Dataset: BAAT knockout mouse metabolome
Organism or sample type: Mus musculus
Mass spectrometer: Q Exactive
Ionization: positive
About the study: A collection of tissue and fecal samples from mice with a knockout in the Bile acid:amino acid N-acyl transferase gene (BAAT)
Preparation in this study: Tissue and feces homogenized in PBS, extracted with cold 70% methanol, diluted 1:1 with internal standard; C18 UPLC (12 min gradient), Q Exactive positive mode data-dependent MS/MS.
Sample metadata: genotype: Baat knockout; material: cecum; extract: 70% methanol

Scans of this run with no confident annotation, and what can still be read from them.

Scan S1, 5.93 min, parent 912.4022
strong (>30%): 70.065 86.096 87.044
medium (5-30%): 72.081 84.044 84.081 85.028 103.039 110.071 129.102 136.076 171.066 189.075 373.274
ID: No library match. No formula scored well. By mass alone: 136.076 C8H10NO+, 129.102 C6H13N2O+, 110.071 C5H8N3+, 103.039 C4H7O3+, 87.044 C4H7O2+, 86.096 C5H12N+, 85.028 C4H5O2+, 84.081 C5H10N+, 84.044 C4H6NO+, 72.081 C4H10N+, 70.065 C4H8N+. Possible markers: 110.071 (histidine immonium), 86.096 (leucine or isoleucine immonium), 84.081 (lysine or pipecolate immonium).

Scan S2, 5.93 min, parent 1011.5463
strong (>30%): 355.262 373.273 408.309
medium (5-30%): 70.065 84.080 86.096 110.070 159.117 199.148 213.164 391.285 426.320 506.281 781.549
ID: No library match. No formula scored well. By mass alone: 159.117 C12H15+, 86.096 C5H12N+, 84.080 C5H10N+, 70.065 C4H8N+. Possible markers: 86.096 (leucine or isoleucine immonium), 70.065 (proline immonium).

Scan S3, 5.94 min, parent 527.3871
strong (>30%): 75.026 [C3H7S+] 428.297 [C27H42NOS+ (loss of C2H13NO3)] 446.308 [C27H44NO2S+ (loss of C2H11NO2)]
medium (5-30%): 81.070 [C6H9+] 88.039 [C3H6NO2+] 92.053 [C3H10NS+] 95.086 [C7H11+] 119.086 [C9H11+] 174.095 [C8H16NOS+] 213.164 [C16H21+] 319.244 [C21H35S+] 337.251 [C16H37N2O3S+ (loss of C13H18O)] 464.318 [C27H46NO3S+ (loss of C2H9NO)] 482.327
ID: C29H55N2O4S+; most likely C29H51NO4S as [M+NH4]+. No structure assigned. Class: Steroids and steroid derivatives. Estimated probability 0.73.

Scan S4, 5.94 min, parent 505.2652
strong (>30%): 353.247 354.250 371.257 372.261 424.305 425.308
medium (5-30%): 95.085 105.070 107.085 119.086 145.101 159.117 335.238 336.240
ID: Composition C24H42NO8S+; not identified further. What was isolated is the M+1 isotope of that ion.

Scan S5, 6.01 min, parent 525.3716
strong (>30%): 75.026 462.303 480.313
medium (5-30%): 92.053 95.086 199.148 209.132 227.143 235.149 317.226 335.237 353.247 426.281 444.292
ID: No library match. Tentative formulas, best first: C29H53N2O4S+ (score 0.62, explains 100%). If C29H53N2O4S+: peaks explained: 480.313 C27H46NO4S+, 462.303 C27H44NO3S+, 444.292 C27H42NO2S+, 426.281 C27H40NOS+, 353.247 C16H37N2O4S+, 335.237 C16H35N2O3S+, 317.226 C16H33N2O2S+, 235.149 C18H19+, 227.143 C16H19O+, 199.148 C15H19+, 95.086 C7H11+, 92.053 C3H10NS+, 75.026 C3H7S+. Neutral losses: C2H7N to 480.313.

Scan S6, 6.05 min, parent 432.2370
strong (>30%): 105.070 [C8H9+] 121.065 [C8H9O+]
medium (5-30%): 67.054 [C5H7+] 69.034 [C4H5O+] 79.054 [C6H7+] 81.070 [C6H9+] 93.070 [C7H9+] 95.086 [C7H11+] 109.101 [C8H13+] 267.123 [C14H19O5+ (loss of C10H15NO)] 387.181 [C22H27O6+ (loss of C2H7N)] 414.283
weak (<5%): 55.054 [C4H7+] 100.039 [C4H6NO2+]
ID: Tentative composition C24H34NO6+. Estimated probability 0.85.

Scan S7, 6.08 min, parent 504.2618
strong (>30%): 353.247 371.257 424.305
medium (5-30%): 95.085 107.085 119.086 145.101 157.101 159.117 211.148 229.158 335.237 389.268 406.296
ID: Composition C24H42NO8S+; not identified further.

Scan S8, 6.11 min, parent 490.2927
strong (>30%): 357.278
medium (5-30%): 81.070 [C6H9+] 93.070 [C7H9+] 95.086 [C7H11+] 98.984 [H4O4P+] 107.086 [C8H11+] 109.101 [C8H13+] 119.085 [C9H11+] 121.101 [C9H13+] 133.101 [C10H13+] 135.117 [C10H15+] 147.117 [C11H15+] 161.132 [C12H17+] 339.268
ID: Tentative composition C24H45NO7P+. Estimated probability 0.58.

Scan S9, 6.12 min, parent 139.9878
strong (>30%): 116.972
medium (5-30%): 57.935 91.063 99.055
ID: Reads as inorganic or metal-containing ion. Estimated probability 0.80.

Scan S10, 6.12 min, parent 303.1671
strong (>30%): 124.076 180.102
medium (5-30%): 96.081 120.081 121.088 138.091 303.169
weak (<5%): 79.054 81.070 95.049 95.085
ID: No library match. No formula scored well. By mass alone: 138.091 C8H12NO+, 124.076 C7H10NO+, 120.081 C8H10N+, 96.081 C6H10N+.

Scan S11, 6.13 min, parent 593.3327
strong (>30%): 180.102 [C10H14NO2+] 303.170 [C17H23N2O3+]
medium (5-30%): 124.076 [C7H10NO+] 138.091 [C8H12NO+] 343.164 [C19H23N2O4+] 344.172 468.248 [C26H34N3O5+ (loss of C7H11NO)]
weak (<5%): 120.081 [C8H10N+] 136.076 [C8H10NO+] 164.070 [C9H10NO2+] 593.331 [precursor]
ID: Likely Urobilinogen, CCC1=C(C)C(Cc2[nH]c(Cc3[nH]c(CC4NC(=O)C(C)=C4CC)c(C)c3CCC(=O)O)c(CCC(=O)O)c2C)NC1=O (C33H44N4O6, [M+H]+). Class: Tetrapyrroles and derivatives. Estimated probability 0.71.
Structure candidates for C33H44N4O6 [M+H]+, most likely first: Urobilinogen, CCC1=C(C)C(Cc2[nH]c(Cc3[nH]c(CC4NC(=O)C(C)=C4CC)c(C)c3CCC(=O)O)c(CCC(=O)O)c2C)NC1=O 0.71; CCC1=C(C)C(Cc2[nH]c(Cc3[nH]c(CC4NC(=O)C(CC)=C4C)c(C)c3CCC(=O)O)c(CCC(=O)O)c2C)NC1=O 0.06; not listed 0.23

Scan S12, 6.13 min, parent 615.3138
strong (>30%): 202.084 [C10H13NNaO2+] 313.152 [C16H22N2NaO3+] 325.151 615.314 [precursor]
medium (5-30%): 146.058 [C7H9NNaO+] 188.068 [C9H11NNaO2+] 190.084 [C9H13NNaO2+]
weak (<5%): 104.107 259.258 264.209 276.893 313.189 [C17H26N2NaO2+] 412.483
ID: Likely Urobilinogen, CCC1=C(C)C(Cc2[nH]c(Cc3[nH]c(CC4NC(=O)C(C)=C4CC)c(C)c3CCC(=O)O)c(CCC(=O)O)c2C)NC1=O (C33H44N4O6, [M+Na]+). Class: Tetrapyrroles and derivatives. Estimated probability 0.73.
Structure candidates for C33H44N4O6 [M+Na]+, most likely first: Urobilinogen, CCC1=C(C)C(Cc2[nH]c(Cc3[nH]c(CC4NC(=O)C(C)=C4CC)c(C)c3CCC(=O)O)c(CCC(=O)O)c2C)NC1=O 0.73; CCC1=C(C)C(Cc2[nH]c(Cc3[nH]c(CC4NC(=O)C(CC)=C4C)c(C)c3CCC(=O)O)c(CCC(=O)O)c2C)NC1=O 0.08; not listed 0.19

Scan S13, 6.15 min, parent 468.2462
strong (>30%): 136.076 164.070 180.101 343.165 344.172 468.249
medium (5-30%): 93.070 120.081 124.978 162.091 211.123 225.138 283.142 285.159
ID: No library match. Tentative formulas, best first: C24H35N3NaO5+ (score 0.16, explains 90%). By mass alone: 136.076 C8H10NO+, 93.070 C7H9+. Possible markers: 136.076 (tyrosine immonium).

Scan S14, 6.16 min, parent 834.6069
strong (>30%): 355.262 [C24H35O2+] 373.273 [C24H37O3+]
medium (5-30%): 93.070 [C7H9+] 95.086 [C7H11+] 105.070 [C8H9+] 107.086 [C8H11+] 119.086 [C9H11+] 133.102 [C10H13+] 145.101 [C11H13+] 159.117 [C12H15+] 161.133 [C12H17+] 213.165 391.287 426.321 [C24H44NO5+]
ID: [2M+NH4]+ of C24H40O5; best candidate, uncertain: cholic acid, CC(CCC(=O)O)C1CCC2C3C(O)CC4CC(O)CCC4(C)C3CC(O)C12C. Class: Steroids and steroid derivatives. This ion alone may not settle the call. Estimated probability 0.53.

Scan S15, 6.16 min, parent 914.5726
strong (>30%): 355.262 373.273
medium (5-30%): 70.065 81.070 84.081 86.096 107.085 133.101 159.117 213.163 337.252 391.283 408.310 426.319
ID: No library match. No formula scored well. By mass alone: 159.117 C12H15+, 133.101 C10H13+, 107.085 C8H11+, 86.096 C5H12N+, 84.081 C5H10N+, 81.070 C6H9+, 70.065 C4H8N+. Possible markers: 84.081 (lysine or pipecolate immonium), 70.065 (proline immonium).

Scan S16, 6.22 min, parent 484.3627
strong (>30%): 413.304 [C27H41O3+ (loss of H9NO3)] 431.315 [C27H43O4+ (loss of 2 H2O + NH3)]
medium (5-30%): 81.070 [C6H9+] 93.070 [C7H9+] 95.085 [C7H11+] 105.070 [C8H9+] 107.085 [C8H11+] 119.085 [C9H11+] 131.085 [C10H11+] 133.101 [C10H13+] 145.101 [C11H13+] 147.117 [C11H15+] 159.117 [C12H15+] 161.132 [C12H17+]
ID: C27H50NO6+; most likely C27H46O6 as [M+NH4]+. No structure assigned. Class: Steroids and steroid derivatives. Estimated probability 0.98.
Structure candidates for C27H46O6 [M+NH4]+, most likely first: CC(CCC(O)C(C)C(=O)O)C1CCC2C3C(O)CC4CC(O)CCC4(C)C3CC(O)C12C 0.16; CC(CCCC(CO)C(=O)O)C1CCC2C3C(O)CC4CC(O)CCC4(C)C3CC(O)C12C 0.15; CC(CC(O)CC(C)C1CCC2C3C(O)CC4CC(O)CCC4(C)C3CC(O)C12C)C(=O)O 0.09; CC(CCCC(C)C1CCC2C3C(O)C(O)C4CC(O)CCC4(C)C3CC(O)C12C)C(=O)O 0.04; CC(CCC(O)C(C)C1CCC2C3C(O)CC4CC(O)CCC4(C)C3CC(O)C12C)C(=O)O 0.03; not listed 0.53

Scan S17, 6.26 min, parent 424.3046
strong (>30%): 255.210 271.205 329.247 [C22H33O2+ (loss of C2H9NO3)] 353.247 [C24H33O2+ (loss of H9NO3)] 371.257 [C24H35O3+ (loss of 2 H2O + NH3)] 389.268 [C24H37O4+ (loss of H2O + NH3)]
medium (5-30%): 93.070 [C7H9+] 107.085 [C8H11+] 133.101 [C10H13+] 145.101 [C11H13+] 147.117 [C11H15+] 159.117 [C12H15+] 273.221 [C19H29O+ (loss of C5H13NO4)] 335.236 [C24H31O+ (loss of H11NO4)]
ID: Tentative composition C24H42NO5+. Class: Steroids and steroid derivatives. Estimated probability 0.69.

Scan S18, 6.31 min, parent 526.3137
strong (>30%): 75.026 88.039 [C3H6NO2+] 341.305 [C21H41O3+ (loss of C3H8NO6P)]
medium (5-30%): 57.070 [C4H9+] 71.085 [C5H11+] 92.053 98.984 [H4O4P+] 106.050 [C3H8NO3+] 155.010 [C3H8O5P+] 426.282 427.286 [C23H42NO4P+•] 444.293 480.314 481.318
ID: Composition C24H49NO9P+; not identified further. Class: Glycerophospholipids. Estimated probability 1.00.

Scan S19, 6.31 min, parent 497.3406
strong (>30%): 75.026 [C3H7S+] 426.282 [C27H40NOS+ (loss of H9NO3)] 444.292 [C27H42NO2S+ (loss of 2 H2O + NH3)] 480.314 [C27H46NO4S+ (loss of NH3)]
medium (5-30%): 92.053 [C3H10NS+] 95.086 [C7H11+] 98.060 [C5H8NO+] 183.117 [C14H15+] 209.133 227.142 [C16H19O+] 235.147 317.226 335.236 462.303 [C27H44NO3S+ (loss of H2O + NH3)]
ID: Likely CSCCNC(=O)CCC(C)C1CCC2C3C(=O)CC4CC(O)CCC4(C)C3CC(O)C12C (C27H45NO4S, [M+NH4]+). Class: Steroids and steroid derivatives. Estimated probability 0.75.
Structure candidates for C27H45NO4S [M+NH4]+, most likely first: CSCCNC(=O)CCC(C)C1CCC2C3C(=O)CC4CC(O)CCC4(C)C3CC(O)C12C 0.75; not listed 0.25

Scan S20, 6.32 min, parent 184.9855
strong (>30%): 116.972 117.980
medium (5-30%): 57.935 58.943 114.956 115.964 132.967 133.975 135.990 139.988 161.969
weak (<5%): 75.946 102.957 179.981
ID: Reads as inorganic or metal-containing ion. Estimated probability 0.80.

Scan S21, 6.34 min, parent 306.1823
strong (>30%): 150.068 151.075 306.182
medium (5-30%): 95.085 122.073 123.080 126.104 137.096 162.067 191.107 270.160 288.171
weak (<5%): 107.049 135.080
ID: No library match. Tentative formulas, best first: C16H24N3O3+ (score 0.33, explains 97%); C14H29NO4P+ (score 0.11, explains 94%). Neutral losses: H2O to 288.171. By mass alone: 137.096 C9H13O+, 123.080 C8H11O+, 95.085 C7H11+.

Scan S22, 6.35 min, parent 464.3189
strong (>30%): 75.026 [C3H7S+] 428.297 [C27H42NOS+ (loss of 2 H2O)]
medium (5-30%): 81.070 [C6H9+] 92.053 [C3H10NS+] 95.086 [C7H11+] 107.085 [C8H11+] 159.117 [C12H15+] 199.149 [C15H19+] 209.132 [C16H17+] 227.143 [C16H19O+] 319.242 [C24H31+ (loss of C3H15NO3S)] 337.253 [C24H33O+ (loss of C3H13NO2S)] 446.309 [C27H44NO2S+ (loss of H2O)] 464.317 [precursor]
ID: Tentative composition C27H46NO3S+. Class: Steroids and steroid derivatives. Estimated probability 0.89.

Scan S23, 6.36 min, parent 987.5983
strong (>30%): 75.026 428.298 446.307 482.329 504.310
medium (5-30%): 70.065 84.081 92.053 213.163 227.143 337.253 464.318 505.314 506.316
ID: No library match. No formula scored well. By mass alone: 84.081 C5H10N+, 70.065 C4H8N+. Possible markers: 70.065 (proline immonium).

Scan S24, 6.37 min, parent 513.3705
strong (>30%): 75.026 [C3H7S+] 337.252 [C16H37N2O3S+ (loss of C12H16O)] 428.298 [C27H42NOS+ (loss of CH11NO3)] 446.310 [C27H44NO2S+ (loss of CH9NO2)]
medium (5-30%): 92.053 [C3H10NS+] 95.086 [C7H11+] 124.043 [C3H10NO2S+] 185.132 [C14H17+] 209.132 319.241 [C16H35N2O2S+ (loss of C12H18O2)] 460.288 464.318 [C27H46NO3S+ (loss of CH7NO)] 478.298 482.327
ID: Tentative composition C28H53N2O4S+. Estimated probability 0.58.

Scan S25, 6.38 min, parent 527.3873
strong (>30%): 75.026 [C3H7S+] 428.297 [C27H42NOS+ (loss of C2H13NO3)] 446.308 [C27H44NO2S+ (loss of C2H11NO2)] 482.330 [C27H48NO4S+ (loss of C2H7N)]
medium (5-30%): 92.053 [C3H10NS+] 107.086 [C8H11+] 174.094 [C8H16NOS+] 209.132 213.164 [C16H21+] 227.143 [C16H19O+] 227.178 319.241 [C16H35N2O2S+] 337.251 [C16H37N2O3S+ (loss of C13H18O)] 464.319 [C27H46NO3S+ (loss of C2H9NO)]
ID: C29H55N2O4S+; most likely C29H51NO4S as [M+NH4]+. No structure assigned. Class: Steroids and steroid derivatives. Estimated probability 0.74.

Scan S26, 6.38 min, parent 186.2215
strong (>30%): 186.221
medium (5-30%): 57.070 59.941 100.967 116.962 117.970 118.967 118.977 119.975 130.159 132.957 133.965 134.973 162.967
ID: Composition C12H28N+; not identified further.

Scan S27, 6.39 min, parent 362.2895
strong (>30%): 55.055 [C4H7+] 67.054 [C5H7+] 79.054 [C6H7+] 81.070 [C6H9+] 93.070 [C7H9+] 97.101 [C7H13+] 109.101 [C8H13+] 125.096 [C8H13O+] 173.117 [C9H17O3+ (loss of C10H23NO2)] 187.133 [C10H19O3+ (loss of C9H21NO2)] 195.139 [C12H19O2+ (loss of C7H21NO3)] 203.127 [C10H19O4+ (loss of C9H21NO)] 277.216 [C18H29O2+ (loss of CH11NO3)]
medium (5-30%): 83.085 [C6H11+]
ID: C19H40NO5+; most likely C19H36O5 as [M+NH4]+. No structure assigned. Class: Fatty Acyls. Estimated probability 0.99.

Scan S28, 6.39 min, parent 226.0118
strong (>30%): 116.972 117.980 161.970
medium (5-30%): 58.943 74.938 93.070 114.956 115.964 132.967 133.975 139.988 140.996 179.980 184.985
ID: Reads as inorganic or metal-containing ion. Estimated probability 0.80.

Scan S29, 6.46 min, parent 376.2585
strong (>30%): 57.070 [C4H9+ (piece *C(C)(C)C)] 376.259 [precursor]
medium (5-30%): 209.128 [C11H17N2O2+ (loss of C10H17NO)] 275.174 [C16H23N2O2+ (piece *c1cc(NC(=O)C(C)(C)C)cc(NC(=O)C(C)(C)C)c1)] 292.201 [C16H26N3O2+ (piece *Nc1cc(NC(=O)C(C)(C)C)cc(NC(=O)C(C)(C)C)c1)] 293.186 [C16H25N2O3+ (loss of C5H9N)] 302.186 [C17H24N3O2+ (loss of C4H10O)]
weak (<5%): 125.071 [C6H9N2O+] 126.055 [C6H8NO2+] 208.144 218.128 [C12H16N3O+ (loss of C9H18O2)] 219.112 [C12H15N2O2+ (loss of C9H19NO)]
ID: Likely CC(C)(C)C(=O)Nc1cc(NC(=O)C(C)(C)C)cc(NC(=O)C(C)(C)C)c1 (C21H33N3O3, [M+H]+). Class: Benzene and substituted derivatives. Estimated probability 0.75.
Structure candidates for C21H33N3O3 [M+H]+, most likely first: CC(C)(C)C(=O)Nc1cc(NC(=O)C(C)(C)C)cc(NC(=O)C(C)(C)C)c1 0.75; not listed 0.25
